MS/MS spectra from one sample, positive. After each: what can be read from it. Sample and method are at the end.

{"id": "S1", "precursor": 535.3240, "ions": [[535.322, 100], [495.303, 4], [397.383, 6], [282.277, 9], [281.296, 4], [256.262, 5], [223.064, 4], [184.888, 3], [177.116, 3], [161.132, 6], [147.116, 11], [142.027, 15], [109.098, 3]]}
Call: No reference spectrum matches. Formula: undetermined. Fragments with one fitting formula: 161.132 C12H17+, 147.116 C11H15+. Observed at 9.0 min.

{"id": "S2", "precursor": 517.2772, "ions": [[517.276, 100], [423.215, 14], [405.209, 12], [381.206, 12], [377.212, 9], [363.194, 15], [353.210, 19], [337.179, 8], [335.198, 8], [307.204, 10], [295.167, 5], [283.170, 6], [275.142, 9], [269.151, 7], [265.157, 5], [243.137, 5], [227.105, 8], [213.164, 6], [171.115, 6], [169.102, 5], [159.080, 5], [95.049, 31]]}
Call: Tentative composition C27H42NaO8+. Estimated probability 0.66. Observed at 4.6 min.
Assigned peaks: 95.049: C6H7O+; 159.080: C11H11O+; 213.164: C16H21+; 243.137: C16H19O2+; 265.157: C19H21O+; 269.151: C16H22NaO2+; 275.142: C20H19O+; 335.198: C21H28NaO2+ (C6H14O6 lost); 363.194: C24H27O3+ (C3H15NaO5 lost); 381.206: C24H29O4+ (C3H13NaO4 lost); 517.276: C27H42NaO8+ (precursor)

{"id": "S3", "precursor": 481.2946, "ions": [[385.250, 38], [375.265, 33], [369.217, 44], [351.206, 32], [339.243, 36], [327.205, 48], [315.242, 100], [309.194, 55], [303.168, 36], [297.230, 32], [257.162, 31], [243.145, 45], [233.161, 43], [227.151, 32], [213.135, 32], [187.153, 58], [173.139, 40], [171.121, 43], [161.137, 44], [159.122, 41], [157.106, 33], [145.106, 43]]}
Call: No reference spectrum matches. Formula: undetermined. Fragments with one fitting formula: 173.139 C7H17N4O+. Observed at 4.1 min.

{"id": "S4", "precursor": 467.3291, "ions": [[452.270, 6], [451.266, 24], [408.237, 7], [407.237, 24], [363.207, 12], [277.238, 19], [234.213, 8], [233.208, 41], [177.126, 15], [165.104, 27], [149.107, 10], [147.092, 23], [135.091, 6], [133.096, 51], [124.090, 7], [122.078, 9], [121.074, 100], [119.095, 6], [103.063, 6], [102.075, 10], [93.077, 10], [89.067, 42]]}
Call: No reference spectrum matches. Formula: undetermined. Fragments with one fitting formula: 149.107 C9H13N2+, 147.092 C9H11N2+. Observed at 6.5 min.

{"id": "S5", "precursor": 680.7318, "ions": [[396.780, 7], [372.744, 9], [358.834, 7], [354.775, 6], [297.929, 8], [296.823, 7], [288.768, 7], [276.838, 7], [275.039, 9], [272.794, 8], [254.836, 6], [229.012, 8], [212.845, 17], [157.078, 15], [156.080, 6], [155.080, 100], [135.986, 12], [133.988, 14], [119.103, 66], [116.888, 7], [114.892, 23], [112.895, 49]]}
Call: Likely inorganic or metal-containing ion. Estimated probability 0.65. Observed at 0.2 min.

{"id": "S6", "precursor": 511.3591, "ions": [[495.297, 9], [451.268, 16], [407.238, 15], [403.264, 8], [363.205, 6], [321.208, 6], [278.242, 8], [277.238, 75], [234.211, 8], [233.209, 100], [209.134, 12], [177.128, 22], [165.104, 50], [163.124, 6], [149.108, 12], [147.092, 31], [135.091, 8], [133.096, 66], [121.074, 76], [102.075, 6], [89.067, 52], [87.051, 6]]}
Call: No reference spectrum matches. Formula: undetermined. Fragments with one fitting formula: 147.092 C9H11N2+, 135.091 C8H11N2+, 133.096 C5H13N2O2+. Observed at 6.5 min.

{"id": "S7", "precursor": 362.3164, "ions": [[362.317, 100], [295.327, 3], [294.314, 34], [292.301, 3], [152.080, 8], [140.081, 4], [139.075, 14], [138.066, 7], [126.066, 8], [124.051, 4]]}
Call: Tentative composition C22H40N3O+. Estimated probability 0.50. Observed at 7.1 min.
Assigned peaks: 124.051: C5H6N3O+; 126.066: C5H8N3O+; 138.066: C6H8N3O+; 294.314: C20H40N+ (C2N2O lost); 362.317: C22H40N3O+ (precursor)

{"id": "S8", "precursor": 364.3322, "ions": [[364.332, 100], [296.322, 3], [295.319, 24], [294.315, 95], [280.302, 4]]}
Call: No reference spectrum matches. Ranked ion formulas (unconfirmed): C22H42N3O+, score 0.30. Observed at 7.0 min.

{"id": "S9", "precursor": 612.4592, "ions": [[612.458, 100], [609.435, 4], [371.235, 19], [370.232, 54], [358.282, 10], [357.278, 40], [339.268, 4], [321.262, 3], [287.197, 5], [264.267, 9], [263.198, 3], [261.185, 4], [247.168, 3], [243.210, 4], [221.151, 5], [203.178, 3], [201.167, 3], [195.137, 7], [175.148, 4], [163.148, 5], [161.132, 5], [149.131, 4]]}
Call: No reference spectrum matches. Formula: undetermined. Fragments with one fitting formula: 163.148 C12H19+, 161.132 C12H17+, 149.131 C11H17+. Observed at 10.4 min.

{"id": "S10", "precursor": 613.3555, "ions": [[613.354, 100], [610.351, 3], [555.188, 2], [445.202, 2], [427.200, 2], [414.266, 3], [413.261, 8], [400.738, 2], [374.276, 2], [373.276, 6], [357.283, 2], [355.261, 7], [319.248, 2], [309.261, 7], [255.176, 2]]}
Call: Composition C30H54NaO11+; not identified further. This ion alone may not settle the call. Observed at 5.6 min.

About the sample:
Species: Homo sapiens
MS platform: maXis
Preparation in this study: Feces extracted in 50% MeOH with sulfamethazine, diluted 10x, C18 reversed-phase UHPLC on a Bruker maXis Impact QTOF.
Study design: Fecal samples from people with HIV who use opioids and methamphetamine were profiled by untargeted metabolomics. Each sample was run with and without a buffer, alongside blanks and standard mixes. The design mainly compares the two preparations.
Material: feces
Method: C18 RP-UHPLC, Bruker maXis Impact
Treatment: no buffer
Clinical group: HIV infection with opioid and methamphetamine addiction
Extract: 50% methanol
Study: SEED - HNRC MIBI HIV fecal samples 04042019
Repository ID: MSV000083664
